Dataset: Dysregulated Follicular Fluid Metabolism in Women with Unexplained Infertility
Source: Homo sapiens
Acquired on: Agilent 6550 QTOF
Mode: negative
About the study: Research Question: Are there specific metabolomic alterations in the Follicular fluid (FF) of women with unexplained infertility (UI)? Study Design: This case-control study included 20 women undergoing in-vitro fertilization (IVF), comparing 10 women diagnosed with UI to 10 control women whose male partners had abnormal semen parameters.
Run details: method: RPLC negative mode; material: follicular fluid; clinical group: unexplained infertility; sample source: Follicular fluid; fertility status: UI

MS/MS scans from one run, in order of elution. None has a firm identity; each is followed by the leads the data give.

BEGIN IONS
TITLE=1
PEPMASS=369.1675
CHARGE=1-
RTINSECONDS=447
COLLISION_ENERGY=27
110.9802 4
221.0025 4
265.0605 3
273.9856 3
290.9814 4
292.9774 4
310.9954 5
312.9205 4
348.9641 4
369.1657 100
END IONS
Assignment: Ion formula probably C22H25O5-.

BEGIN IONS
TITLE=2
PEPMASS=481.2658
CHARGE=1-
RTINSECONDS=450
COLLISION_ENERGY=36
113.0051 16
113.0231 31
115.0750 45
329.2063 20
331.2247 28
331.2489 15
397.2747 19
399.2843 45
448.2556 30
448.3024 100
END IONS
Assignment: Unknown.

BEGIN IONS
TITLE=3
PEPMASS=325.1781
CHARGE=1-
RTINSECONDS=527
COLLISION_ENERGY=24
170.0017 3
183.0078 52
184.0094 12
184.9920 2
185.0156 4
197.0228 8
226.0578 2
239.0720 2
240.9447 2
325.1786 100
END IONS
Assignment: Likely iron adduct ion: FeC12H33N2O4-. Estimated probability 0.54.

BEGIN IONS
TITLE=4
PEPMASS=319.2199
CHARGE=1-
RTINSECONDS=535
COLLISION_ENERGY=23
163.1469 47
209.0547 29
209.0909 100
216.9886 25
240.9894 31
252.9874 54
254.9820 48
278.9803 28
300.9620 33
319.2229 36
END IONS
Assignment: No confident match or formula.

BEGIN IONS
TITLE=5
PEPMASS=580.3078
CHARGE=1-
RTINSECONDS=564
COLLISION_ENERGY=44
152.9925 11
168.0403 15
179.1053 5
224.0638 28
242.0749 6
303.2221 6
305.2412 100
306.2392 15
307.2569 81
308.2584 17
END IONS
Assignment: Unassigned.

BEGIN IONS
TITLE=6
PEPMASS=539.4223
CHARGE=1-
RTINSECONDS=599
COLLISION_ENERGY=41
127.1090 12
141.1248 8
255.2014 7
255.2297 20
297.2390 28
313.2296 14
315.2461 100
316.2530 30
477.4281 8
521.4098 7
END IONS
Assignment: Formula candidates: C31H59N2O3S- (score 0.44, explains 69%).

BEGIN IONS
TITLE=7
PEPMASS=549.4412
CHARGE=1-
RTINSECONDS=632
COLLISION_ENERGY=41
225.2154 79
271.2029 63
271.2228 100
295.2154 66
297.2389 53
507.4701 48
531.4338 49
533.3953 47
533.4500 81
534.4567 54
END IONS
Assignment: No confident match or formula.

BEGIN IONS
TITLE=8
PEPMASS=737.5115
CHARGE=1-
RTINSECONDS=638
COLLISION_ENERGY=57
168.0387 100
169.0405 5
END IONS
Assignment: Ion formula probably C39H77ClN2O6P-. What was isolated is the M+2 isotope of that ion.

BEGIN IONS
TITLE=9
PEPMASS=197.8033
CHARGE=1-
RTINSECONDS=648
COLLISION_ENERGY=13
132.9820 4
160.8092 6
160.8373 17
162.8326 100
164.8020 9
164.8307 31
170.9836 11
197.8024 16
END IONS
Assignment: Reads as inorganic or metal-containing ion. Estimated probability 0.80.

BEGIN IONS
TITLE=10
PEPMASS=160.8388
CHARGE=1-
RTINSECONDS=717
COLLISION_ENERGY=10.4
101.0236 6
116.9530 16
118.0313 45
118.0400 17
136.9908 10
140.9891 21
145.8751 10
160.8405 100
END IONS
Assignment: Unknown.

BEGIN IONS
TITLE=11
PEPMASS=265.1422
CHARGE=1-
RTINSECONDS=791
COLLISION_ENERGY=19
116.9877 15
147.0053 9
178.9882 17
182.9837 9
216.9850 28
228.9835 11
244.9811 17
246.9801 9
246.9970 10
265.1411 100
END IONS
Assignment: Ion formula probably C15H21O4-.

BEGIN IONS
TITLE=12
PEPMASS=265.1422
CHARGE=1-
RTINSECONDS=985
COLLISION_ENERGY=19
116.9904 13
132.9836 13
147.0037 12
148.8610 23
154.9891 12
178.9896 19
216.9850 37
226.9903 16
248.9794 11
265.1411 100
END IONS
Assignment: Ion formula probably C15H21O4-. Much of the strong signal is not assigned to this ion.

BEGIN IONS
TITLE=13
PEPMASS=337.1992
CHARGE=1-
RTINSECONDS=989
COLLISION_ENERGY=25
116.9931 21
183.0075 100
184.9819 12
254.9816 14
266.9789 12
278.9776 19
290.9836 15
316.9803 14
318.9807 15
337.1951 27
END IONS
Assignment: Ion formula probably C19H29O5-. Much of the strong signal is not assigned to this ion. The spectrum may be mixed.
